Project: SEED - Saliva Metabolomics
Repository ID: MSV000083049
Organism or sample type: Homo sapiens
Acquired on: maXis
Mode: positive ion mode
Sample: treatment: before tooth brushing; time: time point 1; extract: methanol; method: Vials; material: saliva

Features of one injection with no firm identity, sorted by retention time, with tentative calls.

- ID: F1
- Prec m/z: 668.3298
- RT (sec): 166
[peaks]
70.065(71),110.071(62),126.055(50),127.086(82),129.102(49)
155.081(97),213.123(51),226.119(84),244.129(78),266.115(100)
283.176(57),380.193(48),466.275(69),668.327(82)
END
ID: Low-mass fragments fit 70.065 C4H8N+. Possible markers: 70.065 (proline immonium). No confident formula. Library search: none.

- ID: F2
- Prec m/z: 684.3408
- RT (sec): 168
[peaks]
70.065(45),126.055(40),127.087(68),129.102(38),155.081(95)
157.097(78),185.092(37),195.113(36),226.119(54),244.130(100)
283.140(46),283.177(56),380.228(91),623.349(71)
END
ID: Low-mass fragments fit 70.065 C4H8N+. Possible markers: 70.065 (proline immonium). No confident formula. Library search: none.

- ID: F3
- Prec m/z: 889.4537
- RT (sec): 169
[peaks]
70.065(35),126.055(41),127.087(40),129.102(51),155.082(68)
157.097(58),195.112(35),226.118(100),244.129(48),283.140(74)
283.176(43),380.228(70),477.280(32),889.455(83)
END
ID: Low-mass fragments fit 70.065 C4H8N+. Possible markers: 70.065 (proline immonium). No confident formula. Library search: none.

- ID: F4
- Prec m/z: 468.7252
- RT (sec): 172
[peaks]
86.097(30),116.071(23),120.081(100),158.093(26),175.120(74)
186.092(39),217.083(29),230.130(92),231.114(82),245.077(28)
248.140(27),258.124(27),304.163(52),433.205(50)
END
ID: Low-mass fragments fit 120.081 C8H10N+, 116.071 C5H10NO2+, 86.097 C5H12N+. Possible markers: 120.081 (phenylalanine immonium), 86.097 (leucine or isoleucine immonium). No confident formula. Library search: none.

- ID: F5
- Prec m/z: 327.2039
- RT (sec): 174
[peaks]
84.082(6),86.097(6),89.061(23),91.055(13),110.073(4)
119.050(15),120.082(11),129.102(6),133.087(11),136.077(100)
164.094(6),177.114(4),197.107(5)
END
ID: Low-mass fragments fit 120.082 C8H10N+, 91.055 C7H7+, 89.061 C4H9O2+, 86.097 C5H12N+, 84.082 C5H10N+. Possible markers: 89.061 (polyethylene glycol unit). Formula candidates: C15H27N4O4+ 0.11. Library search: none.

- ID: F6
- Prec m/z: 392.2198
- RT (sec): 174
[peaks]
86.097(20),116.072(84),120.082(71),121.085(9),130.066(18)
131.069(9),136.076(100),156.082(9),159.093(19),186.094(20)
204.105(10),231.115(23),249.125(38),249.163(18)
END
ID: [M+H]+ of C20H29N3O5; a weak lead is Tyr-Ile-Pro, CCC(C)C(NC(=O)C(N)Cc1ccc(O)cc1)C(=O)N1CCCC1C(=O)O or something close to it. Likely class: Carboxylic acids and derivatives. (p = 0.52).
Peaks:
m/z 86.097 C5H12N+
m/z 116.072 C5H10NO2+
m/z 120.082 C8H10N+
m/z 130.066 C9H8N+
m/z 136.076 C8H10NO+
m/z 156.082 C11H10N+
m/z 159.093 C10H11N2+
m/z 231.115 C13H15N2O2+
m/z 249.125 C13H17N2O3+
m/z 249.163 C19H21+
Possible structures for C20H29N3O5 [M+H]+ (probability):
15% Tyr-Ile-Pro, CCC(C)C(NC(=O)C(N)Cc1ccc(O)cc1)C(=O)N1CCCC1C(=O)O
12% Leu-Tyr-Pro, CC(C)CC(N)C(=O)NC(Cc1ccc(O)cc1)C(=O)N1CCCC1C(=O)O
8% Tyr-Leu-Pro, CC(C)CC(NC(=O)C(N)Cc1ccc(O)cc1)C(=O)N1CCCC1C(=O)O
4% Ile-Tyr-Pro, CCC(C)C(N)C(=O)NC(Cc1ccc(O)cc1)C(=O)N1CCCC1C(=O)O
61% not listed

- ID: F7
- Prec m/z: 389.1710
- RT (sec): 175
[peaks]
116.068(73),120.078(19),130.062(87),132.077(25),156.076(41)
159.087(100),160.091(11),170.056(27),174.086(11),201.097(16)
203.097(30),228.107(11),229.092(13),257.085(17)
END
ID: Low-mass fragments fit 170.056 C6H8N3O3+. No confident formula. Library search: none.

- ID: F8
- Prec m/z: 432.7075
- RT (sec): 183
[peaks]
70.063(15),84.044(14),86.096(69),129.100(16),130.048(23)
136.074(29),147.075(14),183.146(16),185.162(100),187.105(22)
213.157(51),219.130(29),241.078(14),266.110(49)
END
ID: Low-mass fragments fit 86.096 C5H12N+. Possible markers: 86.096 (leucine or isoleucine immonium). No confident formula. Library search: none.

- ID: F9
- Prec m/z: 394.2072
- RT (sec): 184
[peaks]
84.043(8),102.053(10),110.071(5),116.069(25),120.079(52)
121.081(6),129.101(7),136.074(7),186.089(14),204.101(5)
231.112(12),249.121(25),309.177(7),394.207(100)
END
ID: No confident formula. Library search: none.

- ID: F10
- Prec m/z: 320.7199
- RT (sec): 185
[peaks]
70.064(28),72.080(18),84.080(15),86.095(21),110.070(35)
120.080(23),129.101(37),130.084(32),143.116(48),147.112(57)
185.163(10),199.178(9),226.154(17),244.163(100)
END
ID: Low-mass fragments fit 84.080 C5H10N+, 72.080 C4H10N+, 70.064 C4H8N+. Possible markers: 84.080 (lysine or pipecolate immonium), 70.064 (proline immonium). No confident formula. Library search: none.

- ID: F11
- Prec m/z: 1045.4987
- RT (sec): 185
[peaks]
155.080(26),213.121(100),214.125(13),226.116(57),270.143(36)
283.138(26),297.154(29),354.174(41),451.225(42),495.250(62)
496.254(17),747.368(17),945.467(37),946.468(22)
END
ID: No confident formula. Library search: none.

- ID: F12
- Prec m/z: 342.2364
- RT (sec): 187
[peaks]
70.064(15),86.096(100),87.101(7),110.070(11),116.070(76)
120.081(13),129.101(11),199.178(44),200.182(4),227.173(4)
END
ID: [M+H]+ of C17H31N3O4; a weak lead is Ile-Ile-Pro, CCC(C)C(N)C(=O)NC(C(=O)N1CCCC1C(=O)O)C(C)CC or something close to it. (p = 0.51).
Peaks:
m/z 70.064 C4H8N+
m/z 86.096 C5H12N+
m/z 116.070 C5H10NO2+
m/z 120.081 C8H10N+
Possible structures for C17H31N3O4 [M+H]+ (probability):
6% Ile-Ile-Pro, CCC(C)C(N)C(=O)NC(C(=O)N1CCCC1C(=O)O)C(C)CC
4% Ile-Leu-Pro, CCC(C)C(N)C(=O)NC(CC(C)C)C(=O)N1CCCC1C(=O)O
90% not listed

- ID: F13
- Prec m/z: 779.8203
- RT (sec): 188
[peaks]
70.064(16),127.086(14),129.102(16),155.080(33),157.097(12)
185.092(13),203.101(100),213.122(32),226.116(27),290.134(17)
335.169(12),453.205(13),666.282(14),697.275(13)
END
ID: Low-mass fragments fit 70.064 C4H8N+. Possible markers: 70.064 (proline immonium). No confident formula. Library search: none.

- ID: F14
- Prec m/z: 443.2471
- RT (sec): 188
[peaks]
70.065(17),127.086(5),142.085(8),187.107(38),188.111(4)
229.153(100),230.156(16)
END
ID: Likely formula C20H34N4O7 ([M+H]+, ion C20H35N4O7+).

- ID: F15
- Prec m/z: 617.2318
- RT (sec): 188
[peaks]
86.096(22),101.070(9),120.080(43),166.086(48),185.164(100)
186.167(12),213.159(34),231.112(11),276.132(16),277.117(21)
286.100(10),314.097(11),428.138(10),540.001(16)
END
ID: Low-mass fragments fit 101.070 C4H9N2O+, 86.096 C5H12N+. Possible markers: 86.096 (leucine or isoleucine immonium). No confident formula. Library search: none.

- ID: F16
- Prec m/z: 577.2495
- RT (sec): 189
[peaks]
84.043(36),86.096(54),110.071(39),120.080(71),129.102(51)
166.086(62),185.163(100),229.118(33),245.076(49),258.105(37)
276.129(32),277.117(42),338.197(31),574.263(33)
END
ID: Best ion formula, uncertain: C22H37N6O12+. This spectrum alone may not be enough to confirm it. (p = 0.53).
Peaks:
m/z 86.096 C5H12N+
m/z 110.071 C5H8N3+
m/z 120.080 C8H10N+
m/z 129.102 C6H13N2O+
m/z 166.086 C9H12NO2+

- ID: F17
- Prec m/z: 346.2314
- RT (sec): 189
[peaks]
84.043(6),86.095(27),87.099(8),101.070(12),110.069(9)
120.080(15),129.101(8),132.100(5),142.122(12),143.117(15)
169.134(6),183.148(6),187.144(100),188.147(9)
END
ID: Likely formula C16H31N3O5 ([M+H]+, ion C16H32N3O5+). This scan alone may not settle the call. (p = 0.71).
Peaks:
m/z 84.043 C4H6NO+
m/z 101.070 C4H9N2O+
m/z 120.080 C8H10N+
m/z 169.134 C9H17N2O+
m/z 187.144 C9H19N2O2+
Possible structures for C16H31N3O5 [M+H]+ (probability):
6% Thr-Ile-Leu, CCC(C)C(NC(=O)C(N)C(C)O)C(=O)NC(CC(C)C)C(=O)O
4% Thr-Ile-Ile, CCC(C)C(NC(=O)C(NC(=O)C(N)C(C)O)C(C)CC)C(=O)O
3% Thr-Leu-Leu, CC(C)CC(NC(=O)C(CC(C)C)NC(=O)C(N)C(C)O)C(=O)O
3% Thr-Leu-Ile, CCC(C)C(NC(=O)C(CC(C)C)NC(=O)C(N)C(C)O)C(=O)O
84% not listed

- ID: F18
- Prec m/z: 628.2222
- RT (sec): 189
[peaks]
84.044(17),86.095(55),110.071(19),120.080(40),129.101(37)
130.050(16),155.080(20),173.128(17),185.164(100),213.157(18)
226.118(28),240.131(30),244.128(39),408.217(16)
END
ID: Low-mass fragments fit 130.050 C5H8NO3+. No confident formula. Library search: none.

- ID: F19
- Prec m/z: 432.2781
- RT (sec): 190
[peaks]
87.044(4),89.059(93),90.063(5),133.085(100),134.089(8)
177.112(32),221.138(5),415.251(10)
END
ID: [M+NH4]+ of C18H38O10, probably Nonaethylene glycol, OCCOCCOCCOCCOCCOCCOCCOCCOCCO. Likely class: Organooxygen compounds. (p = 0.88).
Peaks:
m/z 87.044 C4H7O2+
m/z 89.059 C4H9O2+ (*CCOCCO)
m/z 133.085 C6H13O3+ (*CCOCCOCCO)
m/z 177.112 C8H17O4+ (*CCOCCOCCOCCO)
m/z 221.138 C10H21O5+ (*CCOCCOCCOCCOCCO)
Possible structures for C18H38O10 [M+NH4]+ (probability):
88% Nonaethylene glycol, OCCOCCOCCOCCOCCOCCOCCOCCOCCO
12% not listed

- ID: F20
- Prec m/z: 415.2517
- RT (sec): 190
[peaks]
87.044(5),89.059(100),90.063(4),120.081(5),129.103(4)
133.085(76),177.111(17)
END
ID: [M+H]+ of C18H38O10, probably Nonaethylene glycol, OCCOCCOCCOCCOCCOCCOCCOCCOCCO. This scan alone may not settle the call. (p = 0.88).
Peaks:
m/z 87.044 C4H7O2+
m/z 89.059 C4H9O2+ (*CCOCCO)
m/z 133.085 C6H13O3+ (*CCOCCOCCO)
Possible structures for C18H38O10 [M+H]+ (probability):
88% Nonaethylene glycol, OCCOCCOCCOCCOCCOCCOCCOCCOCCO
12% not listed

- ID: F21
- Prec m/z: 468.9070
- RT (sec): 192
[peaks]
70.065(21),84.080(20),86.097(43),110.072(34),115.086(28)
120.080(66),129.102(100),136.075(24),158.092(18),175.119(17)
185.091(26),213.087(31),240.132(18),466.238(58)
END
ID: Low-mass fragments fit 115.086 C5H11N2O+, 86.097 C5H12N+, 84.080 C5H10N+, 70.065 C4H8N+. Possible markers: 86.097 (leucine or isoleucine immonium), 84.080 (lysine or pipecolate immonium), 70.065 (proline immonium). No confident formula. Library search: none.

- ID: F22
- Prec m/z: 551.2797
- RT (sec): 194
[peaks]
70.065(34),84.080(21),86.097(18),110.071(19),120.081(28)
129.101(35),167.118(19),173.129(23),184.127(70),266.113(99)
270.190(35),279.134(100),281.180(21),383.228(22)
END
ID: Likely formula C25H38N6O8 ([M+H]+, ion C25H39N6O8+). This scan alone may not settle the call. (p = 0.78).
Peaks:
m/z 70.065 C4H8N+
m/z 84.080 C5H10N+
m/z 86.097 C5H12N+
m/z 110.071 C5H8N3+
m/z 120.081 C8H10N+
m/z 167.118 C9H15N2O+
m/z 173.129 C8H17N2O2+

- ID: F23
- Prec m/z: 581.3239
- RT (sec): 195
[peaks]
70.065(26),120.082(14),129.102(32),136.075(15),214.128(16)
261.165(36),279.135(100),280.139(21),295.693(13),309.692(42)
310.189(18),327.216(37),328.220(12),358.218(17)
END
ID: Low-mass fragments fit 120.082 C8H10N+, 70.065 C4H8N+. Possible markers: 70.065 (proline immonium). No confident formula. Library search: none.

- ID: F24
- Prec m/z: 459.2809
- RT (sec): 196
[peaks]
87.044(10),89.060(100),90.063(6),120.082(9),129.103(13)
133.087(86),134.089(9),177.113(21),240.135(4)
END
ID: Low-mass fragments fit 120.082 C8H10N+, 89.060 C4H9O2+, 87.044 C4H7O2+. Possible markers: 89.060 (polyethylene glycol unit). No confident formula. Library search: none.

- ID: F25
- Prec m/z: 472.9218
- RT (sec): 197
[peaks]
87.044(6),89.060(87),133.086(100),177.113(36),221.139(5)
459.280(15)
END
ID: Low-mass fragments fit 89.060 C4H9O2+, 87.044 C4H7O2+. Possible markers: 89.060 (polyethylene glycol unit). No confident formula. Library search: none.

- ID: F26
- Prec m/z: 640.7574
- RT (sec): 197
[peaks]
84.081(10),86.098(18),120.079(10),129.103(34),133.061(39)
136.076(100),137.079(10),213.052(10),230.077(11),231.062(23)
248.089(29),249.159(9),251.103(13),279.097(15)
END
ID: Low-mass fragments fit 86.098 C5H12N+, 84.081 C5H10N+. Possible markers: 86.098 (leucine or isoleucine immonium). No confident formula. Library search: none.

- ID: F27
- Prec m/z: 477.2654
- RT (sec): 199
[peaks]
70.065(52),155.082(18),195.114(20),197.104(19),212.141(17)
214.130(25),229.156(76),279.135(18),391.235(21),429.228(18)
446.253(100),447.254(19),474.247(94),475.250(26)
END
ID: Low-mass fragments fit 70.065 C4H8N+. Possible markers: 70.065 (proline immonium). No confident formula. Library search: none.

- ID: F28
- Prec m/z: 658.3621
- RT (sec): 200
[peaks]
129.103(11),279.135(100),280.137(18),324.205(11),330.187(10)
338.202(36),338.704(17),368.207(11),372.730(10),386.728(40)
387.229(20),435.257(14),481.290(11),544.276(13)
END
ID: Best ion formula, uncertain: C32H48N7O8+. (p = 0.67).
Peaks:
m/z 129.103 C6H13N2O+
m/z 338.202 C12H28N5O6+
m/z 481.290 C25H41N2O7+
m/z 544.276 C27H38N5O7+

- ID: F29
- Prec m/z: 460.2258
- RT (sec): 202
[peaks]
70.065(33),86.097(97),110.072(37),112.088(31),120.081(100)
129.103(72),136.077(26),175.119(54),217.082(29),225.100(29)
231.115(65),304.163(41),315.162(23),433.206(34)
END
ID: Low-mass fragments fit 120.081 C8H10N+, 86.097 C5H12N+, 70.065 C4H8N+. Possible markers: 120.081 (phenylalanine immonium), 86.097 (leucine or isoleucine immonium), 70.065 (proline immonium). No confident formula. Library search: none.
